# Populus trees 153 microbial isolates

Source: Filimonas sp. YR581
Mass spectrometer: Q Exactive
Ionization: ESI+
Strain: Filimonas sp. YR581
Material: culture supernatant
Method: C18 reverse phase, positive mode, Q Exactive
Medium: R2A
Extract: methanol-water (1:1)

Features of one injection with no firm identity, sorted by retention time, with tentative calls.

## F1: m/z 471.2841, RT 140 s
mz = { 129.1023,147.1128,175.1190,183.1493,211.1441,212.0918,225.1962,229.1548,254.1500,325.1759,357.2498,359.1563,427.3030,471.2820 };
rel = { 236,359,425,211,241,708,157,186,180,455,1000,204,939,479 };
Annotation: Likely formula C22H38N4O7 ([M+H]+, ion C22H39N4O7+). Confidence 0.81.
Peaks:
471.2820 C22H39N4O7+ precursor
359.1563 C14H23N4O7+
357.2498 C17H33N4O4+
325.1759 C16H25N2O5+
254.1500 C12H20N3O3+
229.1548 C11H21N2O3+
225.1962 C13H25N2O+
212.0918 C10H14NO4+
211.1441 C11H19N2O2+
183.1493 C10H19N2O+
175.1190 C6H15N4O2+
147.1128 C6H15N2O2+

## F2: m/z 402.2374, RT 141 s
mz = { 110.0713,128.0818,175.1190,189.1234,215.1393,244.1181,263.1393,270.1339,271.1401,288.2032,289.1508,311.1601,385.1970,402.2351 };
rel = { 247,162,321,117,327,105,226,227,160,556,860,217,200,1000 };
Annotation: Fragments with one fitting formula: 128.0818 C5H10N3O+, 110.0713 C5H8N3+. Commonly read as 110.0713 (histidine immonium), though other structures fit.

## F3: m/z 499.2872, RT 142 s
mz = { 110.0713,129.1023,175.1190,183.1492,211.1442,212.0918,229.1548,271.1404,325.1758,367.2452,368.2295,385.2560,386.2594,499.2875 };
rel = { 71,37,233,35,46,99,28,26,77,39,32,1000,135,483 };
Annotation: Best ion formula, uncertain: C22H39N6O7+. Confidence 0.55.
Peaks:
499.2875 C22H39N6O7+ precursor
385.2560 C17H33N6O4+
325.1758 C16H25N2O5+
212.0918 C10H14NO4+
211.1442 C11H19N2O2+
175.1190 C6H15N4O2+
110.0713 C5H8N3+

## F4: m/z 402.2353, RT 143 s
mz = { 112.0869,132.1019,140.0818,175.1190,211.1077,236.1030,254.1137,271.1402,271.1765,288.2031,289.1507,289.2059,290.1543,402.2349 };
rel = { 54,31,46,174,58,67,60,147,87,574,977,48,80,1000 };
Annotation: Best ion formula, uncertain: C17H32N5O6+. Confidence 0.76.
Peaks:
402.2349 C17H32N5O6+ precursor
289.1507 C11H21N4O5+
288.2031 C12H26N5O3+
271.1765 C12H23N4O3+
271.1402 C11H19N4O4+
254.1137 C11H16N3O4+
211.1077 C10H15N2O3+
175.1190 C6H15N4O2+
140.0818 C6H10N3O+
112.0869 C5H10N3+

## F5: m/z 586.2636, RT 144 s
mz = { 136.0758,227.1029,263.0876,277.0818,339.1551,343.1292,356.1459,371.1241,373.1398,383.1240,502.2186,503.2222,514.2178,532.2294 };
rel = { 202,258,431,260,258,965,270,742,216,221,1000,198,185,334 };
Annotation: Fragments with one fitting formula: 136.0758 C8H10NO+. Commonly read as 136.0758 (tyrosine immonium), though other structures fit.

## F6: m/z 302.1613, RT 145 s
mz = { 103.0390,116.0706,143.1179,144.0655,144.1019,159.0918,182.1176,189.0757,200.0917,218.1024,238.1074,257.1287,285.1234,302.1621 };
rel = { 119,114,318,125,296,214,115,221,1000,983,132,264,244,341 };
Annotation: Best ion formula, uncertain: C14H24NO6+. A better scan would help confirm this. Confidence 0.60.
Peaks:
302.1621 C14H24NO6+ precursor
238.1074 C12H16NO4+
218.1024 C9H16NO5+
200.0917 C9H14NO4+
189.0757 C8H13O5+
182.1176 C10H16NO2+
144.1019 C7H14NO2+
144.0655 C6H10NO3+
116.0706 C5H10NO2+
103.0390 C4H7O3+

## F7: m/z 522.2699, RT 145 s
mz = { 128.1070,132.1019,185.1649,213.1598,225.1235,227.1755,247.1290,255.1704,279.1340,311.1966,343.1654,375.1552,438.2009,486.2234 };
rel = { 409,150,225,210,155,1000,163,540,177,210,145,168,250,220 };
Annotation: Fragments with one fitting formula: 132.1019 C6H14NO2+, 128.1070 C7H14NO+.

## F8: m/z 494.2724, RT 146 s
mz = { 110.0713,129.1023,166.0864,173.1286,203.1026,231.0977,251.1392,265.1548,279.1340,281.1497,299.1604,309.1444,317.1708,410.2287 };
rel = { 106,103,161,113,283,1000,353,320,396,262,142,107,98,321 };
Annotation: Best ion formula, uncertain: C21H40N3O10+. A better scan would help confirm this. Confidence 0.75.
Peaks:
410.2287 C20H32N3O6+
317.1708 C14H25N2O6+
299.1604 C14H23N2O5+
265.1548 C14H21N2O3+
251.1392 C13H19N2O3+
231.0977 C9H15N2O5+
203.1026 C8H15N2O4+
173.1286 C8H17N2O2+
166.0864 C9H12NO2+
110.0713 C5H8N3+

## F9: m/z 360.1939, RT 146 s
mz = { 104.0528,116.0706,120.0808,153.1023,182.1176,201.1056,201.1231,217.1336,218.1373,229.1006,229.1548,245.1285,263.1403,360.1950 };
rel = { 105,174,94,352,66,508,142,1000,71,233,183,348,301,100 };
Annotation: Reads as calcium adduct ion (CaC15H32N2O5+). Confidence 0.52.

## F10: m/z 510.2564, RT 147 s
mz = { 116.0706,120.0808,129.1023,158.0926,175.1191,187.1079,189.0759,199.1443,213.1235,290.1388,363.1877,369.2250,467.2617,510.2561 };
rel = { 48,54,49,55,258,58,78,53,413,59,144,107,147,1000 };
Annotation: Fragments with one fitting formula: 158.0926 C6H12N3O2+, 116.0706 C5H10NO2+.

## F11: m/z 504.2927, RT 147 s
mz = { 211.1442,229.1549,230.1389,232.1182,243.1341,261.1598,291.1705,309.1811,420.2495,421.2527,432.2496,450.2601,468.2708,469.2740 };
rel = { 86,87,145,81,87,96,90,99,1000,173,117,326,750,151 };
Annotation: Ranked ion formulas (unconfirmed): C23H42N3O9+ (79% of fragment height). Precursor loses 2 H2O to 468.2708, 3 H2O to 450.2601.

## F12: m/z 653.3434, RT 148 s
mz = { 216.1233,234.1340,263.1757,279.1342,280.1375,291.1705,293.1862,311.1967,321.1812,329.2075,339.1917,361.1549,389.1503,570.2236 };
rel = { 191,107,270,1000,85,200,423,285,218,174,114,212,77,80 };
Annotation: Likely formula C31H48N4O11 ([M+H]+, ion C31H49N4O11+). Confidence 0.89.
Peaks:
389.1503 C11H25N4O11+
339.1917 C17H27N2O5+
329.2075 C16H29N2O5+
321.1812 C17H25N2O4+
311.1967 C16H27N2O4+
293.1862 C16H25N2O3+
291.1705 C16H23N2O3+
279.1342 C14H19N2O4+
263.1757 C15H23N2O2+
234.1340 C10H20NO5+
216.1233 C10H18NO4+

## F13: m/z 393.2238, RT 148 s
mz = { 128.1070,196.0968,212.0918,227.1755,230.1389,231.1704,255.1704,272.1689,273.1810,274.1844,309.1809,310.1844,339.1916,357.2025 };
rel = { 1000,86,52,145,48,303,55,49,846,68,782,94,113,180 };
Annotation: Best ion formula, uncertain: C17H33N2O8+. Confidence 0.55.
Peaks:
357.2025 C17H29N2O6+
339.1916 C17H27N2O5+
309.1809 C16H25N2O4+
273.1810 C13H25N2O4+
255.1704 C13H23N2O3+
231.1704 C11H23N2O3+
230.1389 C11H20NO4+
227.1755 C12H23N2O2+
212.0918 C10H14NO4+
196.0968 C10H14NO3+
128.1070 C7H14NO+

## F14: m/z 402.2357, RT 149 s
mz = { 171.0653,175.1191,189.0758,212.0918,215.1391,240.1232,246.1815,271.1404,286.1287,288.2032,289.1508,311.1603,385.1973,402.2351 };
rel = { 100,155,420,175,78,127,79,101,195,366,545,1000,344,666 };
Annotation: Best ion formula, uncertain: C17H32N5O6+. A better scan would help confirm this. Confidence 0.70.
Peaks:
402.2351 C17H32N5O6+ precursor
311.1603 C15H23N2O5+
289.1508 C11H21N4O5+
288.2032 C12H26N5O3+
286.1287 C13H20NO6+
271.1404 C11H19N4O4+
246.1815 C11H24N3O3+
240.1232 C12H18NO4+
215.1391 C10H19N2O3+
212.0918 C10H14NO4+
189.0758 C8H13O5+
175.1191 C6H15N4O2+
171.0653 C8H11O4+

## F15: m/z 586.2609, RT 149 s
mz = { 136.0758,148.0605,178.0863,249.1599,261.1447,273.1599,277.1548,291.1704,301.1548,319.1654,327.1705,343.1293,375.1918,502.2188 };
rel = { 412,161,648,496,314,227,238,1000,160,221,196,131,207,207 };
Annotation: Best ion formula, uncertain: C26H40N3O12+. Confidence 0.55.
Peaks:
502.2188 C25H32N3O8+
375.1918 C20H27N2O5+
327.1705 C19H23N2O3+
319.1654 C17H23N2O4+
301.1548 C17H21N2O3+
291.1704 C16H23N2O3+
277.1548 C15H21N2O3+
273.1599 C16H21N2O2+
261.1447 C11H21N2O5+
249.1599 C14H21N2O2+
178.0863 C10H12NO2+
148.0605 C5H10NO4+
136.0758 C8H10NO+
